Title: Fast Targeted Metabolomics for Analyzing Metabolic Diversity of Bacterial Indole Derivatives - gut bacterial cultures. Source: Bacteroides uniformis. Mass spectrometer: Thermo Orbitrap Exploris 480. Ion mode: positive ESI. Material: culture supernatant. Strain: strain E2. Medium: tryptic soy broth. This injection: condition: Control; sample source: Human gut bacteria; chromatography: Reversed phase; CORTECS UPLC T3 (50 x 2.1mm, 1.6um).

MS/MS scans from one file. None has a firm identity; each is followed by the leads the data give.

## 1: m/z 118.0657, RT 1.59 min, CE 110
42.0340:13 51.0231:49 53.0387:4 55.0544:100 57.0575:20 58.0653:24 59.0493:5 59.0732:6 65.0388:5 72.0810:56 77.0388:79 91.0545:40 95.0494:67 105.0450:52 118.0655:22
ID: Composition C8H8N+; not identified further.

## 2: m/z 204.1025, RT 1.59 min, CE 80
55.0544:34[C4H7+] 56.0497:33[C3H6N+] 67.0545:24[C5H7+] 68.0496:28[C4H6N+] 70.0654:71[C4H8N+] 71.0686:25 79.0545:31[C6H7+] 80.0498:40[C5H6N+] 81.0451:23 84.0445:35[C4H6NO+] 84.0811:53[C5H10N+] 91.0545:100[C7H7+] 92.0497:23[C6H6N+] 93.0451:76 95.0607:25 96.0448:26[C5H6NO+] 103.0546:40[C8H7+] 104.0495:30[C7H6N+] 105.0701:70[C8H9+ (C4H5NO2 lost)] 107.0607:28 115.0543:28[C9H7+ (C3H7NO2 lost)] 118.0656:43[C8H8N+ (C4H6O2 lost)] 119.0611:25 120.0561:29 130.0657:94[C9H8N+ (C3H6O2 lost)] 131.0690:53 132.0812:41[C9H10N+ (C3H4O2 lost)] 158.0605:34[C10H8NO+ (C2H6O lost)]
ID: C12H14NO2+; most likely C12H13NO2 as [M+H]+. No structure assigned. Confidence 0.75.

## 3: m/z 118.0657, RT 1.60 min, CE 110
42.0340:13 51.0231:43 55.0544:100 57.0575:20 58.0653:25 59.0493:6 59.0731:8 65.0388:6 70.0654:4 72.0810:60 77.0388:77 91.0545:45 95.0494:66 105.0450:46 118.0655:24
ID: Composition C8H8N+; not identified further.

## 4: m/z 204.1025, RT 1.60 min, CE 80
55.0544:19[C4H7+] 56.0497:34[C3H6N+] 68.0498:27[C4H6N+] 69.0701:19[C5H9+] 70.0655:39[C4H8N+] 80.0498:27[C5H6N+] 82.0655:18[C5H8N+] 84.0447:32[C4H6NO+] 84.0811:34[C5H10N+] 91.0545:68[C7H7+] 93.0451:33 94.0657:19[C6H8N+] 95.0495:18[C6H7O+] 96.0446:20[C5H6NO+] 103.0547:35[C8H7+] 104.0499:19[C7H6N+] 105.0703:45[C8H9+ (C4H5NO2 lost)] 107.0609:29 115.0547:24[C9H7+ (C3H7NO2 lost)] 118.0657:25[C8H8N+ (C4H6O2 lost)] 120.0815:26[C8H10N+ (C4H4O2 lost)] 130.0657:100[C9H8N+ (C3H6O2 lost)] 131.0691:35 132.0813:28[C9H10N+ (C3H4O2 lost)] 147.0798:20 158.0604:26[C10H8NO+ (C2H6O lost)] 159.0684:41[C10H9NO+•] 160.0874:18
ID: C12H14NO2+; most likely C12H13NO2 as [M+H]+. No structure assigned. A better scan would help confirm this. Confidence 0.72.

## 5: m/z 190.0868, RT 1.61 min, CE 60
70.0654:13[C4H8N+] 79.0545:12[C6H7+] 80.0497:11[C5H6N+] 86.0967:11 87.1001:15 91.0544:18[C7H7+ (C4H5NO2 lost)] 93.0451:13 96.0448:12[C5H6NO+ (C6H6O lost)] 103.0545:19[C8H7+ (C3H5NO2 lost)] 105.0337:16[C7H5O+ (C4H7NO lost)] 105.0701:100[C8H9+ (C3H3NO2 lost)] 107.0495:11[C7H7O+ (C4H5NO lost)] 107.0608:9 117.0698:13[C9H9+ (C2H3NO2 lost)] 118.0654:22[C8H8N+ (C3H4O2 lost)] 119.0688:12 120.0727:16 120.0811:51[C8H10N+ (C3H2O2 lost)] 133.0641:11 134.0716:22 144.0812:42[C10H10N+ (CH2O2 lost)] 148.0664:8 148.1127:9 162.0556:9[C9H8NO2+ (C2H4 lost)] 162.0921:9[C10H12NO+ (CO lost)] 162.1029:17 172.0400:9 190.0871:16[C11H12NO2+ precursor]
ID: Best ion formula, uncertain: C11H12NO2+. A better scan would help confirm this. Confidence 0.89.

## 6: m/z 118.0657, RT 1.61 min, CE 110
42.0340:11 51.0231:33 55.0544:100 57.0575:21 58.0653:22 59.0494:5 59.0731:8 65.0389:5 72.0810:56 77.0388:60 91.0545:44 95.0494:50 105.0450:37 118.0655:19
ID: Composition C8H8N+; not identified further.

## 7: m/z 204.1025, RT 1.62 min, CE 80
55.0544:25[C4H7+] 56.0497:42[C3H6N+] 68.0497:23[C4H6N+] 70.0654:37[C4H8N+] 80.0498:40[C5H6N+] 82.0654:26[C5H8N+] 84.0447:44[C4H6NO+] 84.0811:32[C5H10N+] 87.1001:22 91.0544:69[C7H7+] 93.0449:50 95.0494:23[C6H7O+] 95.0608:26 96.0447:32[C5H6NO+] 103.0546:36[C8H7+] 104.0499:23[C7H6N+] 105.0703:56[C8H9+ (C4H5NO2 lost)] 107.0608:30 115.0545:24[C9H7+ (C3H7NO2 lost)] 118.0656:44[C8H8N+ (C4H6O2 lost)] 120.0811:40[C8H10N+ (C4H4O2 lost)] 130.0655:100[C9H8N+ (C3H6O2 lost)] 131.0688:44 132.0813:28[C9H10N+ (C3H4O2 lost)] 134.0717:27 158.0605:34[C10H8NO+ (C2H6O lost)] 162.0378:28 169.0403:24
ID: C12H14NO2+; most likely C12H13NO2 as [M+H]+. No structure assigned. Confidence 0.72.

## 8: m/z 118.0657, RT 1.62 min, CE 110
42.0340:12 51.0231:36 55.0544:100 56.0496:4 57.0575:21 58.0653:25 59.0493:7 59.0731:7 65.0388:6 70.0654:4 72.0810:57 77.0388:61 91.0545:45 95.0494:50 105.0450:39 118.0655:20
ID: Mass differences fit HCN to 91.0545. Fragments with one fitting formula: 91.0545 C7H7+, 77.0388 C6H5+, 65.0388 C5H5+, 51.0231 C4H3+. Commonly read as 91.0545 (benzyl or tropylium), though other structures fit. Formula: undetermined. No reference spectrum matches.

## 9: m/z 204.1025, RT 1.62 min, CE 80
55.0544:21[C4H7+] 56.0497:26[C3H6N+] 68.0497:37[C4H6N+] 70.0654:43[C4H8N+] 79.0545:37[C6H7+] 80.0497:41[C5H6N+] 82.0654:22[C5H8N+] 84.0447:32[C4H6NO+] 84.0810:26[C5H10N+] 91.0544:100[C7H7+] 93.0451:42 94.0654:31[C6H8N+] 95.0606:20 96.0447:27[C5H6NO+] 103.0544:54[C8H7+] 105.0703:47[C8H9+ (C4H5NO2 lost)] 107.0607:37 117.0578:23[C8H7N+•] 118.0655:45[C8H8N+ (C4H6O2 lost)] 119.0733:23[C8H9N+•] 120.0812:24[C8H10N+ (C4H4O2 lost)] 130.0654:83[C9H8N+ (C3H6O2 lost)] 131.0688:58 132.0814:29[C9H10N+ (C3H4O2 lost)] 158.0607:21[C10H8NO+ (C2H6O lost)] 159.0923:25 162.0919:20[C10H12NO+ (C2H2O lost)] 176.0825:20
ID: C12H14NO2+; most likely C12H13NO2 as [M+H]+. No structure assigned. Confidence 0.73.

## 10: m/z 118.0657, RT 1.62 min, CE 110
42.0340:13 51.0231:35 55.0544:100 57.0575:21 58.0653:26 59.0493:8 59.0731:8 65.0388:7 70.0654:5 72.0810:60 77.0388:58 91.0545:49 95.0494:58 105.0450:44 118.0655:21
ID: Mass differences fit HCN to 91.0545. Fragments with one fitting formula: 91.0545 C7H7+, 77.0388 C6H5+, 65.0388 C5H5+, 51.0231 C4H3+. Commonly read as 91.0545 (benzyl or tropylium), though other structures fit. Formula: undetermined. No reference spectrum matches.

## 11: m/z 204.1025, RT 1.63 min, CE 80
53.0387:15[C4H5+] 55.0544:15[C4H7+] 56.0497:22[C3H6N+] 68.0497:18[C4H6N+] 69.0702:22[C5H9+] 70.0654:31[C4H8N+] 79.0545:20[C6H7+] 80.0497:31[C5H6N+] 81.0450:15 84.0447:20[C4H6NO+] 84.0811:18[C5H10N+] 91.0545:100[C7H7+] 93.0450:28 94.0654:15[C6H8N+] 96.0447:19[C5H6NO+] 103.0545:28[C8H7+] 105.0701:38[C8H9+ (C4H5NO2 lost)] 107.0607:25 118.0655:27[C8H8N+ (C4H6O2 lost)] 119.0733:16[C8H9N+•] 120.0812:20[C8H10N+ (C4H4O2 lost)] 130.0655:56[C9H8N+ (C3H6O2 lost)] 131.0608:16 131.0689:28 132.0813:25[C9H10N+ (C3H4O2 lost)] 158.0607:17[C10H8NO+ (C2H6O lost)] 159.0922:18 169.0402:15
ID: C12H14NO2+; most likely C12H13NO2 as [M+H]+. No structure assigned. A better scan would help confirm this. Confidence 0.70.

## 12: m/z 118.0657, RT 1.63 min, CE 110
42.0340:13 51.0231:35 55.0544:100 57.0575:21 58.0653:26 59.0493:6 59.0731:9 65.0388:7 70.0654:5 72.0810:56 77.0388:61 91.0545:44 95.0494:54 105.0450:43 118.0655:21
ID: Composition C8H8N+; not identified further.

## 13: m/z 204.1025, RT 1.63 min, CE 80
55.0543:13[C4H7+] 68.0497:15[C4H6N+] 69.0702:18[C5H9+] 70.0653:23[C4H8N+] 71.0686:10 72.0809:10[C4H10N+] 79.0547:10[C6H7+] 80.0498:17[C5H6N+] 84.0447:19[C4H6NO+] 84.0811:16[C5H10N+] 86.0968:20 91.0545:100[C7H7+] 93.0451:11 94.0653:11[C6H8N+] 103.0544:24[C8H7+] 105.0702:25[C8H9+ (C4H5NO2 lost)] 107.0608:14 115.0547:11[C9H7+ (C3H7NO2 lost)] 117.0577:17[C8H7N+•] 118.0655:20[C8H8N+ (C4H6O2 lost)] 119.0734:13[C8H9N+•] 120.0813:13[C8H10N+ (C4H4O2 lost)] 130.0655:47[C9H8N+ (C3H6O2 lost)] 131.0689:26 132.0813:12[C9H10N+ (C3H4O2 lost)] 134.0718:12 148.0876:11 158.0609:11[C10H8NO+ (C2H6O lost)]
ID: C12H14NO2+; most likely C12H13NO2 as [M+H]+. No structure assigned. Confidence 0.75.

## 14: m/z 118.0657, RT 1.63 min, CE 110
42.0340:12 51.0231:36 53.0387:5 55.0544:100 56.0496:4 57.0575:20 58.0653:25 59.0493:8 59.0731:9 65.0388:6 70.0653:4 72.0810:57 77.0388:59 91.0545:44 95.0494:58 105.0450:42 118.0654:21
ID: Composition C8H8N+; not identified further.

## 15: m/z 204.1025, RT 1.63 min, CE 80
55.0543:10[C4H7+] 56.0497:10[C3H6N+] 67.0545:8[C5H7+] 68.0497:7[C4H6N+] 69.0702:22[C5H9+] 70.0653:20[C4H8N+] 71.0688:11 80.0497:11[C5H6N+] 81.0450:9 84.0811:11[C5H10N+] 86.0967:25 91.0545:100[C7H7+] 93.0450:20 94.0654:7[C6H8N+] 96.0448:14[C5H6NO+] 103.0547:10[C8H7+] 105.0451:8 105.0701:19[C8H9+ (C4H5NO2 lost)] 107.0608:11 117.0577:9 118.0655:24[C8H8N+ (C4H6O2 lost)] 119.0735:10 120.0811:9[C8H10N+ (C4H4O2 lost)] 130.0655:31[C9H8N+ (C3H6O2 lost)] 131.0686:17 132.0813:12[C9H10N+ (C3H4O2 lost)] 133.0767:7 143.0733:10
ID: C12H14NO2+; most likely C12H13NO2 as [M+H]+. No structure assigned. Confidence 0.75.
